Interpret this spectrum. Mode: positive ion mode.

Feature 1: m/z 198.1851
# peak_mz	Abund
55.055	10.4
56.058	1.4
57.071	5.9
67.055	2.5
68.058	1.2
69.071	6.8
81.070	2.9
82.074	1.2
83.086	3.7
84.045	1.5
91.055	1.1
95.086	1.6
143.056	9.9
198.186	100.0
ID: Ion C12H24NO+, likely [M+H]+ of C12H23NO; structure open. Retention time: 173 s.
Fragment ions: m/z 55.055 C4H7+; m/z 57.071 C4H9+; m/z 67.055 C5H7+; m/z 69.071 C5H9+; m/z 81.070 C6H9+; m/z 83.086 C6H11+; m/z 84.045 C4H6NO+; m/z 91.055 C7H7+; m/z 95.086 C7H11+; m/z 198.186 precursor
Ranked candidates for C12H23NO [M+H]+: 0.10 Azacyclotridecan-2-one, O=C1CCCCCCCCCCCN1; 0.90 none of these

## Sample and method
Organism listed for the study: Water
Material: drinking water passive sampler extract
Method: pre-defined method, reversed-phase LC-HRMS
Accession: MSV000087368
